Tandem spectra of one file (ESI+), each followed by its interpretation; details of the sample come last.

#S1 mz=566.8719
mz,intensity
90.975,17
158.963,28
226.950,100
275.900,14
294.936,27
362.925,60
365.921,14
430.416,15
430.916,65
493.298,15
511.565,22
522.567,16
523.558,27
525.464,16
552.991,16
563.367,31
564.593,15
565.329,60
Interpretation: Likely inorganic or metal-containing ion. A better scan would help confirm this. RT = 693 s

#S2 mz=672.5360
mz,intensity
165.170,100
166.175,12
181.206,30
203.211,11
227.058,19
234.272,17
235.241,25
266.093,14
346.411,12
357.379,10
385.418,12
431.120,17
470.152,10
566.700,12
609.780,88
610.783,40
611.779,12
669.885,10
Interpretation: Ion formula probably C38H75NO6P+. Another ion of the same compound would help confirm this. Some main peaks are unassigned, so the spectrum may be mixed. RT = 730 s

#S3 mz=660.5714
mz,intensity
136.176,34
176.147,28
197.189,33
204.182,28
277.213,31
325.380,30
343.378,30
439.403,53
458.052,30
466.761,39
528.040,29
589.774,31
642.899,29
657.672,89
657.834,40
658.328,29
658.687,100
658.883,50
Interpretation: Ion formula probably C40H79KNO3+. Another ion of the same compound would help confirm this. RT = 736 s

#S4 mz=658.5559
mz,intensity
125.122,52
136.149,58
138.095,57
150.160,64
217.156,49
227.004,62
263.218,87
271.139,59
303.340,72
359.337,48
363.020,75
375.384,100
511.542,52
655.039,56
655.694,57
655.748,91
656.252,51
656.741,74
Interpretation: Ion formula probably C38H74NO7+. The selected precursor is its M+2 isotope peak. RT = 740 s

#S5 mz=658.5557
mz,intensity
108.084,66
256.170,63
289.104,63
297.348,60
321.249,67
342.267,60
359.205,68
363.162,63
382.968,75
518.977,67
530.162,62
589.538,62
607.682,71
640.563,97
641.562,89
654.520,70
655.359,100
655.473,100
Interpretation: Ion formula probably C38H74NO7+. The selected precursor is its M+2 isotope peak. RT = 741 s

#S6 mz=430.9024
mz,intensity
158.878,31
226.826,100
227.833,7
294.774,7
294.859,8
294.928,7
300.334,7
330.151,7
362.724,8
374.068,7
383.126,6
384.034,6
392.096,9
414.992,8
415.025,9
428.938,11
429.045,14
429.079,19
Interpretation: Likely inorganic or metal-containing ion. A better scan would help confirm this. RT = 746 s

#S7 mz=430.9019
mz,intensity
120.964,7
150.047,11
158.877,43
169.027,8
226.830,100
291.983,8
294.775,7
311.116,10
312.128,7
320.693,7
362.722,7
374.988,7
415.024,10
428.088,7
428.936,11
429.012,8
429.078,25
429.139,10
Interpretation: Likely inorganic or metal-containing ion. A better scan would help confirm this. RT = 747 s

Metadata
Sample origin: Cyanobacteria
Mass spectrometer: maXis
Preparation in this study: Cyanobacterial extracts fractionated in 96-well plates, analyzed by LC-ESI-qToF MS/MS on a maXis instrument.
Sample: method: LC-ESI-qToF MS/MS, maXis
Project: Cyanobacteria
